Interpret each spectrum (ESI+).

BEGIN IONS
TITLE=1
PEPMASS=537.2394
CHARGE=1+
107.0498 100 C7H7O+
108.0528 5
137.0601 10 C8H9O2+
144.0813 4 C10H10N+
145.0286 13 C9H5O2+
149.0597 4 C9H9O2+
167.0708 13 C9H11O3+
177.0551 20 C10H9O3+
179.0702 4 C10H11O3+
202.0871 11 C12H12NO2+
224.1080 4 C15H14NO+
237.1488 8 C14H21O3+
255.1589 8
295.2271 6
308.1286 19
330.1490 4
331.2481 5
414.1719 17 C26H24NO4+
415.1728 7
431.1983 14 C26H27N2O4+
432.1977 5 C30H26NO2+
537.2432 18 precursor
END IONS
Ion C33H33N2O5+, likely [M+H]+ of C33H32N2O5; structure open. Estimated probability 0.90. Observed at 836 s.

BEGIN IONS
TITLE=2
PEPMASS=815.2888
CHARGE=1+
176.0446 10 C8H9NaO3+•
294.0872 2
324.0966 24
325.1010 2
355.1163 49 C18H20NaO6+
356.1202 5
380.1246 2
392.1269 2
395.1119 3 C20H20NaO7+
410.1350 28 C21H23NaO7+•
411.1379 6
483.1640 29 C24H28NaO9+
484.1686 8
507.9693 2
668.8189 2
815.2896 100 precursor
END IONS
Best ion formula, uncertain: C42H48NaO15+. Estimated probability 0.54. Observed at 831 s.

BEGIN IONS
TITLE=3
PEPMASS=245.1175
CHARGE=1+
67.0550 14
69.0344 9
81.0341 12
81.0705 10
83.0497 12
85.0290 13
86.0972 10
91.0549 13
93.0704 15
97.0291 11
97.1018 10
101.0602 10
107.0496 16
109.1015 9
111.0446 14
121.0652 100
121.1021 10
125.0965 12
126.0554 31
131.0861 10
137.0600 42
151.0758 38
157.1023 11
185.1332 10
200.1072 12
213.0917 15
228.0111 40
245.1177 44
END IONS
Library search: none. Formula: undetermined. Precursor loses CH4O to 213.0917. Fragments with one fitting formula: 157.1023 C12H13+, 131.0861 C10H11+, 125.0965 C8H13O+, 121.1021 C9H13+, 121.0652 C8H9O+, 111.0446 C6H7O2+, 109.1015 C8H13+, 107.0496 C7H7O+, 101.0602 C5H9O2+, 97.1018 C7H13+, 97.0291 C5H5O2+, 93.0704 C7H9+, 91.0549 C7H7+, 86.0972 C5H12N+, 85.0290 C4H5O2+, 83.0497 C5H7O+, 81.0705 C6H9+, 81.0341 C5H5O+, 67.0550 C5H7+. Observed at 836 s.

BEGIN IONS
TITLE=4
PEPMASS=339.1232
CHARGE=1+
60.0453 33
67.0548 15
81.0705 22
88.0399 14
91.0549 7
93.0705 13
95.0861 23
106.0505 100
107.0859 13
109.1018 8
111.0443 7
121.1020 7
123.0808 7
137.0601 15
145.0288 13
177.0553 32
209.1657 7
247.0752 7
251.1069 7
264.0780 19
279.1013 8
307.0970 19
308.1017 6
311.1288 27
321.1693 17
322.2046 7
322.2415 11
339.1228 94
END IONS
Best ion formula, uncertain: C20H19O5+. This ion alone may not settle the call. Observed at 833 s.

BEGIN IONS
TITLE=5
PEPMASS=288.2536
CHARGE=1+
57.0706 4 C4H9+
60.0452 10 C2H6NO+
67.0550 11 C5H7+
69.0706 7 C5H9+
79.0549 4 C6H7+
81.0706 16 C6H9+
85.1020 20 C6H13+
91.0548 6 C7H7+
93.0703 11 C7H9+
95.0862 16 C7H11+
105.0710 6 C8H9+
106.0505 24 C3H8NO3+
106.0866 4 C4H12NO2+
107.0862 4 C8H11+
113.0965 18 C7H13O+
119.0861 10 C9H11+
121.0651 10 C8H9O+
121.1017 8 C9H13+
133.0652 6
135.0808 10 C9H11O+
147.0808 6
159.0808 11
161.0966 8
173.0965 4
183.1746 7 C12H23O+
270.2442 7 C16H32NO2+
271.1700 21
288.2541 100 precursor
END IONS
Best ion formula, uncertain: C16H34NO3+. Estimated probability 0.65. Observed at 833 s.

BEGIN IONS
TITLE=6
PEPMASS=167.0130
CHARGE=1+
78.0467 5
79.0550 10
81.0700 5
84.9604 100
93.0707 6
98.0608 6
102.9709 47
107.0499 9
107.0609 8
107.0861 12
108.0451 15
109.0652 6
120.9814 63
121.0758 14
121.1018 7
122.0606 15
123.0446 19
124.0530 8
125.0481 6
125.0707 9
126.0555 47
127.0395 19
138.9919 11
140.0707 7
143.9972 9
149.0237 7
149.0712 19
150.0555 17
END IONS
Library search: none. Formula: undetermined. Observed at 832 s.

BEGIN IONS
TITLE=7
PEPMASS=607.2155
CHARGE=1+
107.0497 13 C7H7O+
177.0548 3 C10H9O3+
189.0527 22 C9H10NaO3+
392.1256 3 C21H21NaO6+•
397.1258 3
410.1348 9 C21H23NaO7+•
412.1519 7 C21H25NaO7+•
531.9474 2
607.2163 100 precursor
END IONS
Ion C31H36NaO11+, likely [M+Na]+ of C31H36O11; structure open. This scan alone may not settle the call. Estimated probability 0.88. Observed at 834 s.

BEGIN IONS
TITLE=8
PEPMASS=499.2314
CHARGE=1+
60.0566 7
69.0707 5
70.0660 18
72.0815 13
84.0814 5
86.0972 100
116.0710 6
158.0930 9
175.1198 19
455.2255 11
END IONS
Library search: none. Formula: undetermined. Fragments with one fitting formula: 158.0930 C6H12N3O2+, 116.0710 C5H10NO2+, 86.0972 C5H12N+, 72.0815 C4H10N+, 69.0707 C5H9+. Observed at 837 s.

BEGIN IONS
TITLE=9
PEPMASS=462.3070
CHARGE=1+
67.0548 10 C5H7+
71.0498 11 C4H7O+
79.0547 7 C6H7+
81.0705 40 C6H9+
93.0705 11 C7H9+
95.0862 15 C7H11+
107.0859 14 C8H11+
109.1018 11 C8H13+
119.0864 9 C9H11+
121.1013 15 C9H13+
123.1170 8 C9H15+
135.1174 9 C10H15+
137.0603 7 C8H9O2+
137.9283 7
147.1171 11 C11H15+
159.1169 8 C12H15+
162.9034 8
167.0700 14
201.1643 9 C15H21+
219.1746 100 C15H23O+
220.1789 12
237.1858 50 C15H25O2+
238.1887 11
255.1962 14 C15H27O3+
388.9046 8
400.2728 8
457.1244 8
462.3082 92 precursor
END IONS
Best ion formula, uncertain: C23H44NO8+. The call may need more than this one scan. Estimated probability 0.65. Observed at 835 s.

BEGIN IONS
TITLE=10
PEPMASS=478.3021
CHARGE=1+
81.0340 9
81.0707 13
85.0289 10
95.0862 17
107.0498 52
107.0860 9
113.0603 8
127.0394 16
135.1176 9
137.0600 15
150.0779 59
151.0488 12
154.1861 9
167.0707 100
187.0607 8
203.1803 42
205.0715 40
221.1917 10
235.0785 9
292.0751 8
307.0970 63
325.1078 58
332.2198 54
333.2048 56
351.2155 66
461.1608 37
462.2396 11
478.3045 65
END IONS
Composition C23H44NO9+; not identified further. This scan alone may not settle the call. Observed at 836 s.

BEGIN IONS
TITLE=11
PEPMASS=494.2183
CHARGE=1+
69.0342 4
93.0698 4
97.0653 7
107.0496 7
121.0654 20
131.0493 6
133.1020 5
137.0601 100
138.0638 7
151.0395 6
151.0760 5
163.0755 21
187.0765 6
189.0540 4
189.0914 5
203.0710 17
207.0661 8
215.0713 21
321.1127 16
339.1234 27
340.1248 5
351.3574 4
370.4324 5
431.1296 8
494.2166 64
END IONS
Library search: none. Formula: undetermined. Fragments with one fitting formula: 131.0493 C9H7O+, 121.0654 C8H9O+, 107.0496 C7H7O+, 97.0653 C6H9O+. Observed at 836 s.

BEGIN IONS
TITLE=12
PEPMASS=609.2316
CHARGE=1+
85.0290 9 C4H5O2+
91.0548 14 C7H7+
97.0290 10 C5H5O2+
101.0602 9 C5H9O2+
107.0498 100 C7H7O+
127.0394 10 C6H7O3+
159.0423 5 C8H8NaO2+
179.0706 12 C10H11O3+
331.2486 4
609.2272 45 precursor
END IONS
Best ion formula, uncertain: C31H38NaO11+. Estimated probability 0.59. Observed at 831 s.

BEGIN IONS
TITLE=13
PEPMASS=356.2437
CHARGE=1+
60.0453 52 C2H6NO+
67.0551 18 C5H7+
73.0292 32 C3H5O2+
79.0550 12 C6H7+
81.0706 20 C6H9+
83.0864 8 C6H11+
88.0400 17 C3H6NO2+
89.0604 11
91.0550 10 C7H7+
93.0704 14 C7H9+
95.0862 23 C7H11+
106.0505 100 C3H8NO3+
107.0863 8 C8H11+
109.1019 13 C8H13+
119.0862 7 C9H11+
121.1017 12 C9H13+
133.1018 7 C10H13+
137.0602 20 C8H9O2+
161.1328 15 C12H17+
247.0764 7
251.2016 23 C16H27O2+
283.1765 9
307.0962 15
321.1131 11
338.2336 42 C19H32NO4+
339.1238 10
339.2375 14
356.2439 52 precursor
END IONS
Ion C19H34NO5+, likely [M+H]+ of C19H33NO5; structure open. Class: Carboxylic acids and derivatives. Estimated probability 0.82. Observed at 836 s.

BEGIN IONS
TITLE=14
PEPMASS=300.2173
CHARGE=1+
60.0452 16 C2H6NO+
67.0550 18 C5H7+
69.0706 7 C5H9+
79.0548 13 C6H7+
81.0705 32 C6H9+
83.0863 13 C6H11+
89.0604 38
91.0549 14 C7H7+
95.0862 13 C7H11+
100.0763 100 C5H10NO+
106.0505 28 C3H8NO3+
107.0861 14 C8H11+
109.1014 14 C8H13+
133.0860 13
133.1017 7 C10H13+
153.0704 7 C12H9+
181.0652 16
212.0470 17
213.0911 13
226.0626 15
241.0502 47
241.0866 18
258.0540 37
265.1811 7 C16H25O3+
273.0768 28
282.1711 13
283.1734 30
300.2192 28 precursor
END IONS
Tentatively the lipid FA 13:1 amide of serine (C16H29NO4, [M+H]+). Estimated probability 0.56. Observed at 835 s.

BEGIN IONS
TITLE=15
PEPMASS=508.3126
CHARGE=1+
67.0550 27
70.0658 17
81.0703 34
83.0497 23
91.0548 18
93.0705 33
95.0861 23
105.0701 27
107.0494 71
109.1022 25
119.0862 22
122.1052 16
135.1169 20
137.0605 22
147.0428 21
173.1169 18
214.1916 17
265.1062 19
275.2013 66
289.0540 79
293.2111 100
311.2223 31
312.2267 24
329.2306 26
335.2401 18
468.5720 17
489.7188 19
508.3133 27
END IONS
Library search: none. Formula: undetermined. Fragments with one fitting formula: 137.0605 C8H9O2+, 119.0862 C9H11+, 109.1022 C8H13+, 107.0494 C7H7O+, 105.0701 C8H9+, 95.0861 C7H11+, 93.0705 C7H9+, 91.0548 C7H7+, 83.0497 C5H7O+, 81.0703 C6H9+, 70.0658 C4H8N+, 67.0550 C5H7+. Observed at 831 s.

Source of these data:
Organism or sample type: Cyrtopodium glutiniferum
MS platform: Q Exactive Plus
Preparation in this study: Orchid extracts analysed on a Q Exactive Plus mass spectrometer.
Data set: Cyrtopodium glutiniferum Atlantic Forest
